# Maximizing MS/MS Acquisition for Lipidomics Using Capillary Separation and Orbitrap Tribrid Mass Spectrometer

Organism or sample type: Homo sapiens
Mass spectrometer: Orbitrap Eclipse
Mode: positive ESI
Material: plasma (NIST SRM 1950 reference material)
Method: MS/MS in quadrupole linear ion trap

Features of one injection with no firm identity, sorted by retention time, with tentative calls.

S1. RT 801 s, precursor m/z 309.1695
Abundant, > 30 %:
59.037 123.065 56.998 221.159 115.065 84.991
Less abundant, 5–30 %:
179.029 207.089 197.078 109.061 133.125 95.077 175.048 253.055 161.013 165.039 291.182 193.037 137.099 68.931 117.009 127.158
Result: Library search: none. Formula: undetermined.

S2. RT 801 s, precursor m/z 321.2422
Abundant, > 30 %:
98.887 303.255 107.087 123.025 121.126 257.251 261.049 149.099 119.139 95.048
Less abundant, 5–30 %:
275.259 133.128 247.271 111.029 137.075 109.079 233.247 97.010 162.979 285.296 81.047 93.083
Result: Ion formula probably C20H33O3+.

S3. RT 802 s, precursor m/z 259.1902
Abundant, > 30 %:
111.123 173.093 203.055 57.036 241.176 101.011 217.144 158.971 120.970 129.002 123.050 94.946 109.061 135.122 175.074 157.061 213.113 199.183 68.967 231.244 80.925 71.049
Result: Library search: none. Formula: undetermined.

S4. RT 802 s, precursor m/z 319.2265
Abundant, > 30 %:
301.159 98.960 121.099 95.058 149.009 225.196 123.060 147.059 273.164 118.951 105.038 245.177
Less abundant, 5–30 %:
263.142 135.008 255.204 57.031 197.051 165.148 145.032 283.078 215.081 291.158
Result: Ion formula probably C20H31O3+.

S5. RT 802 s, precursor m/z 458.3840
Abundant, > 30 %:
119.094 127.135 203.040 181.100 [C14H13+]
Less abundant, 5–30 %:
199.168 [C12H23O2+] 441.082 153.020 185.126 132.855 120.063 311.128 387.269 423.037 165.016 88.086 372.125 202.026 412.191 139.089 123.084 405.123 317.184
Result: Ion formula probably C26H52NO5+.

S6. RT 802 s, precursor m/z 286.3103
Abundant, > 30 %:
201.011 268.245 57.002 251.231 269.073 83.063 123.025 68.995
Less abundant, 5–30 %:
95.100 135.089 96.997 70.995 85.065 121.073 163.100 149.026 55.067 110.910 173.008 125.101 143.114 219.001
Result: Ion formula probably C18H40NO+. Much of the strong signal is not assigned to this ion.

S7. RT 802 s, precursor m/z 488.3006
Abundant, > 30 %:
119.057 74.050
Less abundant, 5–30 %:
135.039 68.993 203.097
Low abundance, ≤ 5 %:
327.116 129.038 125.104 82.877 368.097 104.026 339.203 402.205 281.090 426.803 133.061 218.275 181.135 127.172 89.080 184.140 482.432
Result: Ion formula probably C28H42NO6+.

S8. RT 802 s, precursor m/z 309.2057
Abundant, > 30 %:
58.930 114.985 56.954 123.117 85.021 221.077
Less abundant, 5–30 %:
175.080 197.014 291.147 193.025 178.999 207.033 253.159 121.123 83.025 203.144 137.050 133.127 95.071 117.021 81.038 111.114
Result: Ion formula C18H29O4+; adduct and structure open. This scan alone may not settle the call. Much of the strong signal is not assigned to this ion.

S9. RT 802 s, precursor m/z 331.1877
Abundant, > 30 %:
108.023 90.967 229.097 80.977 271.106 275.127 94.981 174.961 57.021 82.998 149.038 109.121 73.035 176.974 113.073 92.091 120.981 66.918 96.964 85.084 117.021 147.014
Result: Ion formula probably C18H28NaO4+. This scan alone may not settle the call. Much of the strong signal is not assigned to this ion.

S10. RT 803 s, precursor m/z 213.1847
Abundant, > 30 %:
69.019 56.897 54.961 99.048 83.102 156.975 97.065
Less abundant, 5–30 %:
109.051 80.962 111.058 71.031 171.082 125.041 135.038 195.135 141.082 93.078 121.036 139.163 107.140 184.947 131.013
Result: Ion formula probably C13H25O2+. Much of the strong signal is not assigned to this ion.

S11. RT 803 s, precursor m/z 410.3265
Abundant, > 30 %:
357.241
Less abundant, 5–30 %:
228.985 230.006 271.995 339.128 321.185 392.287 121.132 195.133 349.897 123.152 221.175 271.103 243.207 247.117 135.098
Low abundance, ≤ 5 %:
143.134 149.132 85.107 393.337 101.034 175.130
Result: Ion formula probably C24H44NO4+. Much of the strong signal is not assigned to this ion.

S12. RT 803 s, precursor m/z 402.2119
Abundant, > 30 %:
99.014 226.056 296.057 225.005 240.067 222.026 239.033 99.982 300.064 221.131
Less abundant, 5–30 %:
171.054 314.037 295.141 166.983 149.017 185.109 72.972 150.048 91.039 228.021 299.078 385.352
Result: Reads as siloxane background ion. This scan alone may not settle the call.

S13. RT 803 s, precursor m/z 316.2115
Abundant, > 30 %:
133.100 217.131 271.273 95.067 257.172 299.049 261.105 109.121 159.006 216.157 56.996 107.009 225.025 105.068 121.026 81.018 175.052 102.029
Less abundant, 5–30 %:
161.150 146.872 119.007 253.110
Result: Ion formula probably C16H30NO5+. Much of the strong signal is not assigned to this ion.

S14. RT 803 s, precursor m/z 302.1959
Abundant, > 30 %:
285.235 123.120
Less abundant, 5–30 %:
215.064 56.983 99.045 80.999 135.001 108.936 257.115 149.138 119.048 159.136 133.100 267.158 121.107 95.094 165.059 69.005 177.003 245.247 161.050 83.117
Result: Ion formula probably C15H28NO5+. Much of the strong signal is not assigned to this ion.

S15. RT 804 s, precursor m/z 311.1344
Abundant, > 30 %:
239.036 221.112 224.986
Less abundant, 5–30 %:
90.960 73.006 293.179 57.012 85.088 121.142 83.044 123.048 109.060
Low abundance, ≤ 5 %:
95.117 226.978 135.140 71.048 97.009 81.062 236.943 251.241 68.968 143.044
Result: Reads as siloxane background ion. This scan alone may not settle the call.
